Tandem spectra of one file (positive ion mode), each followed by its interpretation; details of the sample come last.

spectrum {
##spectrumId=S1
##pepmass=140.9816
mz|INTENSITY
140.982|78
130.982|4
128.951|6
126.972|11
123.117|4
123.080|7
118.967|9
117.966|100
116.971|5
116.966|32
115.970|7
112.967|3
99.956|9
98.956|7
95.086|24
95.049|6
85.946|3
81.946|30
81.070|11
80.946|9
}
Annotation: Reads as inorganic or metal-containing ion. Observed at 3.1 min.

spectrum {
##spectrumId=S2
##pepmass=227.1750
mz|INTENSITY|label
227.175|48|precursor
213.065|30|
209.117|42|
199.180|29|C11H23N2O+ (loss of CO)
185.117|9|
185.071|16|
182.154|28|C11H20NO+ (loss of CH3NO)
167.107|9|C10H15O2+ (loss of C2H8N2)
154.159|31|C10H20N+ (loss of C2H3NO2)
139.111|4|
139.039|4|
135.117|6|C10H15+ (loss of C2H8N2O2)
121.101|4|C9H13+
114.092|9|C6H12NO+
111.008|7|
86.097|100|C5H12N+
83.086|4|C6H11+
}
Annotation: Ion C12H23N2O2+, likely [M+H]+ of C12H22N2O2; structure open. Class: Carboxylic acids and derivatives. Observed at 3.2 min.
Ranked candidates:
- Cyclo(L-leucyl-leucyl), CC(C)CC1NC(=O)C(CC(C)C)NC1=O as [M+H]+: 0.18
- Cyclo-(Leu-Ile), CCC(C)C1N=C(O)C(CC(C)C)N=C1O as [M+H]+: 0.11
- Leucylleucine, CC(C)CC(N)C(=O)NC(CC(C)C)C(=O)O as [M+H-H2O]+: 0.08
- something else: 0.63

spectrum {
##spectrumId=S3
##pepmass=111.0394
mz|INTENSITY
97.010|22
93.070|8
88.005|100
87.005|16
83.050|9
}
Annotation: No formula scored well. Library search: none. Observed at 3.3 min.

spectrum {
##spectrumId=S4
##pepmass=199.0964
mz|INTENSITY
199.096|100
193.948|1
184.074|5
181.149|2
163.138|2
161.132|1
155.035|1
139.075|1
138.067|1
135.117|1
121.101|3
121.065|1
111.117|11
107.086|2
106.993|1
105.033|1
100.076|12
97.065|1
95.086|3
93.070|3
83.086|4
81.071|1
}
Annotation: By mass alone: 155.035 C7H7O4+, 121.101 C9H13+, 121.065 C8H9O+, 111.117 C8H15+, 107.086 C8H11+, 97.065 C6H9O+, 95.086 C7H11+, 93.070 C7H9+, 83.086 C6H11+, 81.071 C6H9+. No formula scored well. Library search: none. Observed at 3.4 min.

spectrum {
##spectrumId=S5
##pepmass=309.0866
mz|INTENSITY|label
309.087|73|precursor
281.092|76|C16H13N2O3+ (loss of CO)
263.081|100|C16H11N2O2+ (loss of CH2O2)
120.080|4|
}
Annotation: Likely Flazin, O=C(O)c1cc2c([nH]c3ccccc32)c(-c2ccc(CO)o2)n1 (C17H12N2O4, [M+H]+). Observed at 3.5 min.
Ranked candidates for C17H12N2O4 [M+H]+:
- Flazin, O=C(O)c1cc2c([nH]c3ccccc32)c(-c2ccc(CO)o2)n1: 0.76
- something else: 0.24

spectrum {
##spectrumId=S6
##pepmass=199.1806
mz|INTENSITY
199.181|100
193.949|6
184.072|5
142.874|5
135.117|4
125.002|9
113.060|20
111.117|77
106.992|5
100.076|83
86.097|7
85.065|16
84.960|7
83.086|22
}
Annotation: Ranked ion formulas (unconfirmed): C11H23N2O+ (62% of fragment height). The first would be C11H22N2O as [M+H]+. If C11H23N2O+: fragments: 135.117 C10H15+, 111.117 C8H15+, 100.076 C5H10NO+, 86.097 C5H12N+, 85.065 C5H9O+, 83.086 C6H11+. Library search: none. Observed at 3.6 min.

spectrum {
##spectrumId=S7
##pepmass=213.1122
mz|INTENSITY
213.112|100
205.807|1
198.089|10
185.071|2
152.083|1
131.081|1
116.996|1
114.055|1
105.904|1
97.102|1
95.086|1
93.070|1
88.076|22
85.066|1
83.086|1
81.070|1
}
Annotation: Ion formula probably C11H17O4+. The call may need more than this one scan. Observed at 3.6 min.

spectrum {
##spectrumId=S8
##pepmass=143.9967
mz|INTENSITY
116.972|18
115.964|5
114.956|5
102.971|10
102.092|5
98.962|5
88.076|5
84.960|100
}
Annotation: Reads as inorganic or metal-containing ion. Observed at 3.6 min.

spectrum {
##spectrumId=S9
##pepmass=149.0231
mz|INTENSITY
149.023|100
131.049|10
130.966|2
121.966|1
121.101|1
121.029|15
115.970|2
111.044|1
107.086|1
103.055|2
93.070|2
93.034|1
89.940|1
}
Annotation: Ion formula C8H5O3+; adduct and structure open. Observed at 3.6 min.

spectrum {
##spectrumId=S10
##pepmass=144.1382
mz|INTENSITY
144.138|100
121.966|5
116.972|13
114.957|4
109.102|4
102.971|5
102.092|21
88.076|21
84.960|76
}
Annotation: Ion C8H18NO+, likely [M+H]+ of C8H17NO; structure open. Observed at 3.7 min.

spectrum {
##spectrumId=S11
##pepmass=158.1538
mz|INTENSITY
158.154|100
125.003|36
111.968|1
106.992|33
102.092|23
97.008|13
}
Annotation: Ion C9H20NO+, likely [M+H]+ of C9H19NO; structure open. Observed at 3.7 min.

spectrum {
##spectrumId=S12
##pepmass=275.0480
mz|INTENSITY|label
265.131|7|
247.122|39|
207.091|10|
189.080|21|C11H11NO2+•
149.049|11|
144.044|100|C9H6NO+
132.011|17|C4H6NO2S+
131.038|9|
}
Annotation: Ion formula probably C13H11N2O3S+. Observed at 3.7 min.
Ranked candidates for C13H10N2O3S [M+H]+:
- Indolokine A4, O=C(C1=NC(C(=O)O)CS1)c1c[nH]c2ccccc12: 0.10
- something else: 0.90

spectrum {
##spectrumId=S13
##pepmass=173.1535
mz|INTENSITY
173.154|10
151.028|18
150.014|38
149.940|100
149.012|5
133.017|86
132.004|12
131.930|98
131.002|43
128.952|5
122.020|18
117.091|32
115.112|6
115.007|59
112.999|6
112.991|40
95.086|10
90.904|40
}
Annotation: Ion formula probably C10H21O2+. Some main peaks are unassigned, so the spectrum may be mixed. Observed at 3.7 min.

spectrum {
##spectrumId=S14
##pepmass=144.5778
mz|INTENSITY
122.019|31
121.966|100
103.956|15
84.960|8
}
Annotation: Reads as inorganic or metal-containing ion. Observed at 3.7 min.

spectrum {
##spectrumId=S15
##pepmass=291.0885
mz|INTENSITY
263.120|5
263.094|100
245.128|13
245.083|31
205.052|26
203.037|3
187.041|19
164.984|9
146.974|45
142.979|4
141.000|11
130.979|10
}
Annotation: Precursor loses CO to 263.094, CH2O2 to 245.083. No formula scored well. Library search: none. Observed at 3.8 min.

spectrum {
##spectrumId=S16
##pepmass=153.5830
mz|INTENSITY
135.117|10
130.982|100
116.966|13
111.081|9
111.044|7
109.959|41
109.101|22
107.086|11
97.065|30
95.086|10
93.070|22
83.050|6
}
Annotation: No formula scored well. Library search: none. Observed at 3.8 min.

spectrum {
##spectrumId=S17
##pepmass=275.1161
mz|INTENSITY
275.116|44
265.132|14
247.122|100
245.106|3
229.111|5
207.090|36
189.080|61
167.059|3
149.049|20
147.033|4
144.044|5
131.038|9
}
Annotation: Reads as calcium adduct ion (CaC11H23O5+). Observed at 3.8 min.

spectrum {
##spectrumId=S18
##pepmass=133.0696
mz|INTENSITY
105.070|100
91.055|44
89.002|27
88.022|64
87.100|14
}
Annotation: No formula scored well. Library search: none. Observed at 3.9 min.

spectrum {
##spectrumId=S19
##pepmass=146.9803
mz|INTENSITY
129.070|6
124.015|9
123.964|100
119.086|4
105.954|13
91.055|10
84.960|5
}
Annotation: No formula scored well. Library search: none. Observed at 3.9 min.

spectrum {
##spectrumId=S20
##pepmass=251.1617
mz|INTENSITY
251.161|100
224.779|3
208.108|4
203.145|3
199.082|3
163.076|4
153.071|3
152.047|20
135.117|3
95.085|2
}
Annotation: By mass alone: 95.085 C7H11+. No formula scored well. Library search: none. Observed at 3.9 min.

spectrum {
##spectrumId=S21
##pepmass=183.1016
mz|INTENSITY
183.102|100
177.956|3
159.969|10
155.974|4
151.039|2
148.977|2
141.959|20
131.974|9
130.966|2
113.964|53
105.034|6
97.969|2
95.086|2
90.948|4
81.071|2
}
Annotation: Reads as inorganic or metal-containing ion. Observed at 3.9 min.

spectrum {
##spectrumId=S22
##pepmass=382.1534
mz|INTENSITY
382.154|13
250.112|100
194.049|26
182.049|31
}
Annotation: Likely CSc1nc(NCC=C(C)C)c2ncn(C3OC(CO)C(O)C3O)c2n1 (C16H23N5O4S, [M+H]+). Observed at 4.0 min.
Ranked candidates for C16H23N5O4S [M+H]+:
- CSc1nc(NCC=C(C)C)c2ncn(C3OC(CO)C(O)C3O)c2n1: 0.74
- something else: 0.26

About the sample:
Species: Streptomyces albus
Mass spectrometer: Q Exactive
Preparation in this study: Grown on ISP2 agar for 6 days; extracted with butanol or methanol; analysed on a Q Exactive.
Strain: ATCC 21838
Time: 6 days
Medium: ISP2 agar
Study: Streptomyces albus ATCC 21838
Repository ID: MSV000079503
